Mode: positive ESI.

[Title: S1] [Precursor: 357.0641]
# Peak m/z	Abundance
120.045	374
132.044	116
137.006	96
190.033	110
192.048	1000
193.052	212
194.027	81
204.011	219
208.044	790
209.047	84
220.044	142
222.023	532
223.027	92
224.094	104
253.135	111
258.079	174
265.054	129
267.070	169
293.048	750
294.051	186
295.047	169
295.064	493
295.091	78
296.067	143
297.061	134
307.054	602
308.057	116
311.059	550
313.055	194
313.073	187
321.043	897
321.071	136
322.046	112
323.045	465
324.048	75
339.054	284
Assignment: Likely formula C18H13ClN2O4 ([M+H]+, ion C18H14ClN2O4+). It comes off at 1111 s.

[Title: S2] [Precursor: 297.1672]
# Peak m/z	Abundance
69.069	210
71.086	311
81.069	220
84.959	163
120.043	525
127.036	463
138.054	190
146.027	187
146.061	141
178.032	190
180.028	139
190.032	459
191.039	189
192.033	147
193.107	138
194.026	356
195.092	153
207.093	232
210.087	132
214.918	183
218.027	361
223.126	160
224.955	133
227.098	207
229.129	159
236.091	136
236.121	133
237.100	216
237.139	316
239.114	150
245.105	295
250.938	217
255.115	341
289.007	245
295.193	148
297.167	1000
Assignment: Composition C14H26NaO5+; not identified further. This ion alone may not settle the call. Much of the strong signal is not assigned to this ion. It comes off at 1103 s.

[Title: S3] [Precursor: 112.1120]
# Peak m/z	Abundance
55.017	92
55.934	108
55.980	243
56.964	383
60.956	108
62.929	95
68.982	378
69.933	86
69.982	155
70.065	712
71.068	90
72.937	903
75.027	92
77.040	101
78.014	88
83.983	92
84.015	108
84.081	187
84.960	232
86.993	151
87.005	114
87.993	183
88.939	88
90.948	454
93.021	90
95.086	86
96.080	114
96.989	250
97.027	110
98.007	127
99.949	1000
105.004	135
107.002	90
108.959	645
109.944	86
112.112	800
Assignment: Composition C7H14N+; not identified further. Much of the strong signal is not assigned to this ion. It comes off at 1113 s.

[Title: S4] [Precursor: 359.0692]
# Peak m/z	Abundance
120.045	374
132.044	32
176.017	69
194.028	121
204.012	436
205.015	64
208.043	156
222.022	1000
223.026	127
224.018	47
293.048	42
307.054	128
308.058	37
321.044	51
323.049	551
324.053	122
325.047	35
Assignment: Likely formula C17H14N2O5S ([M+H]+, ion C17H15N2O5S+). Class: Benzene and substituted derivatives. Estimated probability 0.80. It comes off at 1105 s.
Annotated peaks: 120.045 = C7H6NO+ | 176.017 = C9H6NOS+ (loss of C8H9NO4) | 194.028 = C9H8NO2S+ (loss of C8H7NO3) | 204.012 = C10H6NO2S+ (loss of C7H9NO3) | 208.043 = C10H10NO2S+ (loss of C7H5NO3) | 222.022 = C10H8NO3S+ (loss of C7H7NO2) | 293.048 = C14H13O5S+ (loss of C3H2N2) | 323.049 = C17H11N2O3S+ (loss of 2 H2O)

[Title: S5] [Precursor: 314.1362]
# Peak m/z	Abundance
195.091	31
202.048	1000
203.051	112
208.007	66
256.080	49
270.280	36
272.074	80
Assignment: Ion formula probably C16H21NNaO4+. Estimated probability 0.63. It comes off at 1097 s.
Annotated peaks: 202.048 = C9H9NNaO3+ (loss of C7H12O)

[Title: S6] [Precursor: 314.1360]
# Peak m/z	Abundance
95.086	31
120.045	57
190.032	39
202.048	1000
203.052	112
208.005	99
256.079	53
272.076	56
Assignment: Ion formula probably C16H21NNaO4+. Estimated probability 0.63. It comes off at 1095 s.
Annotated peaks: 120.045 = C7H6NO+ (loss of C9H15NaO3) | 202.048 = C9H9NNaO3+ (loss of C7H12O)

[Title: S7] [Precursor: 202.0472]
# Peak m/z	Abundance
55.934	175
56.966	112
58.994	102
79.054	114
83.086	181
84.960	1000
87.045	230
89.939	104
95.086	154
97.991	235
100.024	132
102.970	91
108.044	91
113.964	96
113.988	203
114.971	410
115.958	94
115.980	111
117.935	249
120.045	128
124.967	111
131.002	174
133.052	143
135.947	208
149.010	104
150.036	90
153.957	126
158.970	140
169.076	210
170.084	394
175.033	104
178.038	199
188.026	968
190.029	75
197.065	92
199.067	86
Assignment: By mass alone: 108.044 C6H6NO+, 79.054 C6H7+. No formula scored well. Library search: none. It comes off at 1096 s.

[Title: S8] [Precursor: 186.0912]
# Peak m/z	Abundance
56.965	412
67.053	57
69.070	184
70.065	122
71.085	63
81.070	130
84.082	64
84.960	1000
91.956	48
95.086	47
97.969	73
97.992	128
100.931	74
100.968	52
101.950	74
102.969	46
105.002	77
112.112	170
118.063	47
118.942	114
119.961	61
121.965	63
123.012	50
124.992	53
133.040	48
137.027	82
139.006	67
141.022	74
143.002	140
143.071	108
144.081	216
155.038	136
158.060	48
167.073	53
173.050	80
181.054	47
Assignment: Ion formula probably C12H12NO+. This ion alone may not settle the call. Much of the strong signal is not assigned to this ion. It comes off at 1123 s.

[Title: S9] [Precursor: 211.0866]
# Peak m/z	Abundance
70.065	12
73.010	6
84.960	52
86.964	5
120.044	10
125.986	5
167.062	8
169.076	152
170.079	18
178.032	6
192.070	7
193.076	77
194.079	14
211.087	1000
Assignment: Tentatively 1-acetyl beta carboline, CC(=O)c1nccc2c1[nH]c1ccccc12 (C13H10N2O, [M+H]+). A better scan would help confirm this. Estimated probability 0.68. It comes off at 1130 s.
Ranked candidates for C13H10N2O [M+H]+: 1-acetyl beta carboline, CC(=O)c1nccc2c1[nH]c1ccccc12: 0.68 | 1-(3H-benzo[e]benzimidazol-2-yl)ethanone, CC(=O)c1nc2c(ccc3ccccc32)[nH]1: 0.04 | not listed: 0.28
Annotated peaks: 120.044 = C7H6NO+ (loss of C6H5N) | 169.076 = C11H9N2+ (loss of C2H2O) | 193.076 = C13H9N2+ (loss of H2O) | 211.087 = C13H11N2O+ (precursor)

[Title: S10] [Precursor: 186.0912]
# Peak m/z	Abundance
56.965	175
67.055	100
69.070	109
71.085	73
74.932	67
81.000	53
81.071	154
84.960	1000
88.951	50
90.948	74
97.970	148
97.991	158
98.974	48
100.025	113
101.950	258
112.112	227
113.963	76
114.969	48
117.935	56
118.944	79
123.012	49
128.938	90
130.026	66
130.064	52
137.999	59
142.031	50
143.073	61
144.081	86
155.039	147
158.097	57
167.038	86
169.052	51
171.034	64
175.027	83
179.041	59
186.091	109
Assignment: Ion formula probably C12H12NO+. This ion alone may not settle the call. Much of the strong signal is not assigned to this ion. It comes off at 1125 s.

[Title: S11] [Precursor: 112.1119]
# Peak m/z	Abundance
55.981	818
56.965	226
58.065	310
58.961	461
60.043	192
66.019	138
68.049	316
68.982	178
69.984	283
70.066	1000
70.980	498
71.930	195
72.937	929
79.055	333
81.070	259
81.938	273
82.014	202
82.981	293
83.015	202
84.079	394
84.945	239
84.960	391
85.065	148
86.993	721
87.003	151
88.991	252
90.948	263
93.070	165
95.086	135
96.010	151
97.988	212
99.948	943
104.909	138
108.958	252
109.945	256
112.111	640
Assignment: Likely formula C7H13N ([M+H]+, ion C7H14N+). Much of the strong signal is not assigned to this ion. It comes off at 1114 s.

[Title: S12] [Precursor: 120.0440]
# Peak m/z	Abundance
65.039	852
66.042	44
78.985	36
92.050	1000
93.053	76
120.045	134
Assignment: Likely 2-Aminobenzoic acid, Nc1ccccc1C(=O)O or a close isomer (C7H7NO2, [M+H-H2O]+). Estimated probability 0.75. It comes off at 1094 s.
Ranked candidates for C7H7NO2 [M+H-H2O]+: 2-Aminobenzoic acid, Nc1ccccc1C(=O)O: 0.47 | not listed: 0.53
Annotated peaks: 65.039 = C5H5+ (loss of C2HNO) | 92.050 = C6H6N+ (loss of CO) | 120.045 = C7H6NO+ (precursor)

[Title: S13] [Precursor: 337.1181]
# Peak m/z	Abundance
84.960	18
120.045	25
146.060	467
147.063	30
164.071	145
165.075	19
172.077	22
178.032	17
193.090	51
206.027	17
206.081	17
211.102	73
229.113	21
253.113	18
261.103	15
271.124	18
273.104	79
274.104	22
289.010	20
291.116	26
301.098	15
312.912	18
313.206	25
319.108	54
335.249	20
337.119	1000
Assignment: Ion formula probably C19H17N2O4+. Estimated probability 0.63. It comes off at 1125 s.
Annotated peaks: 120.045 = C7H6NO+ | 146.060 = C9H8NO+ (loss of C10H9NO3) | 164.071 = C9H10NO2+ (loss of C10H7NO2) | 172.077 = C11H10NO+ (loss of C8H7NO3) | 193.090 = C14H11N+• | 273.104 = C18H13N2O+ (loss of CH2O2 + H2O) | 319.108 = C19H15N2O3+ (loss of H2O) | 337.119 = C19H17N2O4+ (precursor)

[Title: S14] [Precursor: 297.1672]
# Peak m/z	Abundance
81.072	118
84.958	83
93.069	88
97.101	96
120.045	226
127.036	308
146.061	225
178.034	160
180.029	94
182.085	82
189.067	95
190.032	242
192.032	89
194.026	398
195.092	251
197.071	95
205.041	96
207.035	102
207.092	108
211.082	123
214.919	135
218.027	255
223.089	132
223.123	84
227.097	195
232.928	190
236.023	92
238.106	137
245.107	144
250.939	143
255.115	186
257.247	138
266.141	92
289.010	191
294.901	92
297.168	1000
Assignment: Composition C14H26NaO5+; not identified further. This ion alone may not settle the call. Much of the strong signal is not assigned to this ion. It comes off at 1102 s.

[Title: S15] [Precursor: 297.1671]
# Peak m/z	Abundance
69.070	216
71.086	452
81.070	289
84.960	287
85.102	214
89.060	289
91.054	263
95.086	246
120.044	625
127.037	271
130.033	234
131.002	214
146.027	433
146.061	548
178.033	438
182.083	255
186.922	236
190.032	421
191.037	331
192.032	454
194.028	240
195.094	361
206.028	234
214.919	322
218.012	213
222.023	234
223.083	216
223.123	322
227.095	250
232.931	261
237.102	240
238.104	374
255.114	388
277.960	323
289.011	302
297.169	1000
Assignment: Composition C14H26NaO5+; not identified further. This ion alone may not settle the call. Much of the strong signal is not assigned to this ion. It comes off at 1100 s.

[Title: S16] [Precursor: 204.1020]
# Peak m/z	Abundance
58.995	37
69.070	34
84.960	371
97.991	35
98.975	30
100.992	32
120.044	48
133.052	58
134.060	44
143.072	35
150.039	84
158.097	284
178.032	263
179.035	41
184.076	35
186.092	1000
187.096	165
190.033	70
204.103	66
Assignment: Ion formula probably C12H14NO2+. The call may need more than this one scan. Estimated probability 0.80. It comes off at 1128 s.
Annotated peaks: 120.044 = C7H6NO+ (loss of C5H8O) | 134.060 = C8H8NO+ (loss of C4H6O) | 158.097 = C11H12N+ (loss of CH2O2) | 186.092 = C12H12NO+ (loss of H2O) | 204.103 = C12H14NO2+ (precursor)

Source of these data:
Species: Pseudomonas protegens
MS platform: maXis
Study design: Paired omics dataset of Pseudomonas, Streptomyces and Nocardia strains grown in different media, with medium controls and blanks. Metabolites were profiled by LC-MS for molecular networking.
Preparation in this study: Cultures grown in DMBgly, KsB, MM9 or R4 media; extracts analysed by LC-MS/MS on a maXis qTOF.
This injection: strain: Pf5; medium: DMBgly
Project: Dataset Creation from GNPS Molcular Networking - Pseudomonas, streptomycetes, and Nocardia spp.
